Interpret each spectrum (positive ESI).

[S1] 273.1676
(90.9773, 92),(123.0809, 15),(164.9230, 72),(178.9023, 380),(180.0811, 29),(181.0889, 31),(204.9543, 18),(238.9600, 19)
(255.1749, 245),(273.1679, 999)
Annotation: Ion formula C12H26NaO5+; adduct and structure open. This ion alone may not settle the call. The spectrum may be mixed. Eluted at 1920 s. Collision energy 27.5.

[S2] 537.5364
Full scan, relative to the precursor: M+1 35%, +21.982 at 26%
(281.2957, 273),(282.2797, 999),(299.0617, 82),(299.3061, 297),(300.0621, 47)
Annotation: Ion C34H69N2O2+, likely [M+H]+ of C34H68N2O2; structure open. The call may need more than this one scan. Confidence 0.70. Eluted at 1921 s. Collision energy 27.5.
Candidates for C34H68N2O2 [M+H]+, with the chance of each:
N-[2-(hexadecanoylamino)ethyl]hexadecanamide, CCCCCCCCCCCCCCCC(=O)NCCNC(=O)CCCCCCCCCCCCCCC 0.48
not listed 0.52

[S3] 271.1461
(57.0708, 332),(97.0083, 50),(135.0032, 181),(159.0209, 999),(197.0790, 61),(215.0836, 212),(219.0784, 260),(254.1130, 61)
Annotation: Ion formula probably C14H24O3P+. The call may need more than this one scan. Confidence 0.68. The spectrum may be mixed. Eluted at 1921 s. Collision energy 27.5.
Candidates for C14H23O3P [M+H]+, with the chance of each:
(2,4-ditert-butylphenyl) dihydrogen phosphite, CC(C)(C)c1ccc(OP(O)O)c(C(C)(C)C)c1 0.23
not listed 0.77

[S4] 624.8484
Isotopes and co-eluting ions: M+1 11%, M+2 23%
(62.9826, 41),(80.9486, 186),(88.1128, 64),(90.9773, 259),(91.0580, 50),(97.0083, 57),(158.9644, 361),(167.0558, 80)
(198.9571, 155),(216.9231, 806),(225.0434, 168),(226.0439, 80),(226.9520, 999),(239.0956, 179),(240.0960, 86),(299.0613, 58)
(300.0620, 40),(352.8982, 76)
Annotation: Likely inorganic or metal-containing ion. Confidence 0.80. Eluted at 1921 s. Collision energy 27.5.

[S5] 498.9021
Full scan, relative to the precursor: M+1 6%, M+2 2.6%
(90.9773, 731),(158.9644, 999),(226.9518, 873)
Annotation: Probably not a sample metabolite as such: salt cluster ion, C7H3O10F6Na6+. Confidence 0.96. Eluted at 1921 s. Collision energy 27.5.

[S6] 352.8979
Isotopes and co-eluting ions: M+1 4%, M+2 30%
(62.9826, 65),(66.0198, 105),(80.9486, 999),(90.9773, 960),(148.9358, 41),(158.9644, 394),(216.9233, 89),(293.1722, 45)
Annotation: Likely inorganic or metal-containing ion. Confidence 0.80. Eluted at 1922 s. Collision energy 27.5.

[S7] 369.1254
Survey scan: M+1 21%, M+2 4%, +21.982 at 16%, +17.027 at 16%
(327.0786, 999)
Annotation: Tentatively 2-Isopropylphenyl diphenyl phosphate, CC(C)c1ccccc1OP(=O)(Oc1ccccc1)Oc1ccccc1 (C21H21O4P, [M+H]+). Class: Organic phosphoric acids and derivatives. Confidence 0.57. Eluted at 1922 s. Collision energy 27.5.
Candidates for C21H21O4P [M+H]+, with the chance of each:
2-Isopropylphenyl diphenyl phosphate, CC(C)c1ccccc1OP(=O)(Oc1ccccc1)Oc1ccccc1 0.57
diphenyl (4-propan-2-ylphenyl) phosphate, CC(C)c1ccc(OP(=O)(Oc2ccccc2)Oc2ccccc2)cc1 0.16
not listed 0.27

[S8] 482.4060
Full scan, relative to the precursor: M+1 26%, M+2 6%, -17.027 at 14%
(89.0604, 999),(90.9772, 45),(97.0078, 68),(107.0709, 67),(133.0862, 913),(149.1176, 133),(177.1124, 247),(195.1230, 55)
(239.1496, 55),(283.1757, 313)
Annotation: Ion C25H56NO7+, likely [M+NH4]+ of C25H52O7; structure open. Class: Organooxygen compounds. Confidence 0.90. Eluted at 1922 s. Collision energy 27.5.
Candidates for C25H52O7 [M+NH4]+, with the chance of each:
CCCCCCCCCCCCCOCCOCCOCCOCCOCCOCCO 0.27
CCCCCCCCCCCC(C)OCCOCCOCCOCCOCCOCCO (in silico) 0.08
not listed 0.65

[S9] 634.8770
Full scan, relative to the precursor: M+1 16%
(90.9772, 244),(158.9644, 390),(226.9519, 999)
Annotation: Likely inorganic or metal-containing ion. Confidence 0.80. Eluted at 1923 s. Collision energy 27.5.

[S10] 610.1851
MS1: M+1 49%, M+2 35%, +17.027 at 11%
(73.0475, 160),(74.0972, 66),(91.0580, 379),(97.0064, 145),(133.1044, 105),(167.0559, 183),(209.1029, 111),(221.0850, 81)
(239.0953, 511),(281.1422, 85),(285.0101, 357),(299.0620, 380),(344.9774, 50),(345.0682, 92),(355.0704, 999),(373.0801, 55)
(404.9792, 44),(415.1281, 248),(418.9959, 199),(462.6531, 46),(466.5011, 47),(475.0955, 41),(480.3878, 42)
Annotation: Likely siloxane background ion. Confidence 0.95. Eluted at 1923 s. Collision energy 27.5.

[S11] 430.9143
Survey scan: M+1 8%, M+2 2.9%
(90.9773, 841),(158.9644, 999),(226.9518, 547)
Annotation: Probably not a sample metabolite as such: salt cluster ion, C6H6O12Na7+. Confidence 0.84. Eluted at 1925 s. Collision energy 27.5.

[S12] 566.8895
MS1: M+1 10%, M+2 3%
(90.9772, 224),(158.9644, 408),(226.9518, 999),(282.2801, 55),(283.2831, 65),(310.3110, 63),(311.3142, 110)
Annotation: Probably not a sample metabolite as such: salt cluster ion, C8O8F12Na5+. Confidence 0.82. Eluted at 1925 s. Collision energy 27.5.

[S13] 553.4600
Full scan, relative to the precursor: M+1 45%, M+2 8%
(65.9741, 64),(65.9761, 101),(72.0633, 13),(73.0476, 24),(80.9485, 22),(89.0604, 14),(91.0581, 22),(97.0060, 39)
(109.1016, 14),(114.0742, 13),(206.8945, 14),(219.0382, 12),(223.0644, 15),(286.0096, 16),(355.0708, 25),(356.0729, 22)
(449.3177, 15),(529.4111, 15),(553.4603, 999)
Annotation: Ion formula C35H62NaO3+; adduct and structure open. This ion alone may not settle the call. Eluted at 1927 s. Collision energy 27.5.

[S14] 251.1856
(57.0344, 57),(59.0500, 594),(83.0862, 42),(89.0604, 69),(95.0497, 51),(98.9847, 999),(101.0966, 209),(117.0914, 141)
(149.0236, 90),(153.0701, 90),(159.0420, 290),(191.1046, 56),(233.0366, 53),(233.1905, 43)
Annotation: Main product ions: 117.0914 C6H13O2+, 101.0966 C6H13O+, 89.0604 C4H9O2+, 59.0500 C3H7O+. Ion C12H27O5+, likely [M+H]+ of C12H26O5; structure open. The spectrum may be mixed. Eluted at 1927 s. Collision energy 27.5.

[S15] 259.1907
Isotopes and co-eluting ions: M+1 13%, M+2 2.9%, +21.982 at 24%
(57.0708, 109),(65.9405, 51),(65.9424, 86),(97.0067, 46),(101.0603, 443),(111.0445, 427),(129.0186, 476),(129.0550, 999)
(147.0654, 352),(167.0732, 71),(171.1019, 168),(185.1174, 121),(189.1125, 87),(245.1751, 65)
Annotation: Fragments: 147.0654 C6H11O4+, 129.0550 C6H9O3+, 111.0445 C6H7O2+, 101.0603 C5H9O2+. Ion C14H27O4+, likely [M+H]+ of C14H26O4; structure open. Class: Fatty Acyls. Confidence 1.00. Eluted at 1927 s. Collision energy 27.5.
Candidates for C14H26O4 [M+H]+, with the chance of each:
Diisobutyl adipate, CC(C)COC(=O)CCCCC(=O)OCC(C)C 0.30
dibutyladipate, CCCCOC(=O)CCCCC(=O)OCCCC 0.21
not listed 0.49

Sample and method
Sample origin: Homo sapiens
Mass spectrometer: Thermo Q Exactive Orbitrap
Study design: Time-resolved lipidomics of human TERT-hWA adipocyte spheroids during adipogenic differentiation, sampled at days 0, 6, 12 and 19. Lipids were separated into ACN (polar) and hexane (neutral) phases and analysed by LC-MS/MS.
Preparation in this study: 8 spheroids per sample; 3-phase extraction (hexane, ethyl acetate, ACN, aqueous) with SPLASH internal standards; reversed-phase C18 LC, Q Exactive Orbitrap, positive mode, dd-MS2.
Strain: TERT-hWA
Material: Adipocyte spheroids
Extract: hexane phase
Time: day 0
Treatment: adipogenic differentiation cocktail
Method: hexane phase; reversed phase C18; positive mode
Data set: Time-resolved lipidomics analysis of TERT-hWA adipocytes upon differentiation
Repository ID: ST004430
